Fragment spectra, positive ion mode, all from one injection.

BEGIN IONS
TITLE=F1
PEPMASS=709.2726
172.0421 4
204.0654 100 C11H10NO3+
205.0693 11
272.1157 4
300.1036 6 C8H18N3O9+
318.1208 9
325.1183 14 C18H17N2O4+
336.1284 6 C13H22NO9+
357.1437 14 C19H21N2O5+
358.1495 8 C16H24NO8+
END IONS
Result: Tentative composition C35H41N4O12+. (p = 0.58). It comes off at 4.4 min.
Ranked candidates for C35H40N4O12 [M+H]+: COC(=O)C1C(=O)c2c([nH]c(Cc3[nH]c(C=O)c(C)c3CCO)c2C)C1c1[nH]c(CC2NC(=O)C(C(O)CO)=C2C(=O)O)c(C)c1CCC(=O)O (in silico) (12%) | something else (88%)

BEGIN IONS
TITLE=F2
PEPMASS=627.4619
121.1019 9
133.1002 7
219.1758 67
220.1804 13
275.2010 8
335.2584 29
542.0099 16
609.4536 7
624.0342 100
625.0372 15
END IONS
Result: Fragments with one fitting formula: 121.1019 C9H13+. It comes off at 9.2 min.

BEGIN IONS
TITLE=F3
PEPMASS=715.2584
341.1107 47
358.1136 27 C15H20NO9+
359.1211 53
360.1227 10
379.1264 7
380.1351 100
381.1387 29
528.1743 25
560.1968 11
715.2545 9 C35H40N4NaO11+ (precursor)
END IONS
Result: Tentative composition C35H40N4NaO11+. (p = 0.57). It comes off at 4.2 min.

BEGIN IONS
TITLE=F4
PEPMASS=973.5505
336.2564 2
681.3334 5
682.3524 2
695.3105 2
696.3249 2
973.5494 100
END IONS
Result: Tentative composition C51H82NaO16+. A better scan would help confirm this. (p = 0.80). It comes off at 8.6 min.

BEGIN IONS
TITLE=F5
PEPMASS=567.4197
119.0851 21 C9H11+
133.1003 20 C10H13+
145.1010 43 C11H13+
157.1015 17 C12H13+
165.0907 91 C10H13O2+
171.1171 18 C13H15+
203.1434 33 C14H19O+
221.1536 100 C14H21O2+
222.1550 17
223.1478 16 C17H19+
END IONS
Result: Ion C40H55O2+, likely [M+H]+ of C40H54O2; structure open. Class: Prenol lipids. (p = 0.78). It comes off at 9.4 min.
Ranked candidates for C40H54O2 [M+H]+: Diatoxanthin, CC(C#CC1=C(C)CC(O)CC1(C)C)=CC=CC(C)=CC=CC=C(C)C=CC=C(C)C=CC1=C(C)CC(O)CC1(C)C (7%) | CC(C#CC1=C(C)CCCC1(C)C)=CC=CC(C)=CC=CC=C(C)C=CC=C(C)C=CC12OC(CC1(C)C)CC2(C)O (in silico) (3%) | something else (90%)

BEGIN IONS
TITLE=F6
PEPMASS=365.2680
137.0590 4 C8H9O2+
165.0927 3
194.1284 3
347.2578 17 C22H35O3+
348.2711 3
365.2687 100 C22H37O4+ (precursor)
END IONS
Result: Ion C22H37O4+, likely [M+H]+ of C22H36O4; structure open. (p = 0.89). It comes off at 7.3 min.

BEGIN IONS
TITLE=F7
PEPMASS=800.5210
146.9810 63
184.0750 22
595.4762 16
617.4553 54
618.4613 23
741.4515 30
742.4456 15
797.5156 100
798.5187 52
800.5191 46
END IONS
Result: The ion is C44H76NNaO8P+. It comes off at 10.0 min.

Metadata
Source given for the study: food metagenome
Instrument: maXis
Sample: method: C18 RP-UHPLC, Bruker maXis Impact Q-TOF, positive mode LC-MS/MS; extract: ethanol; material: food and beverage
Dataset: Global Foodomics dataset 3500
MassIVE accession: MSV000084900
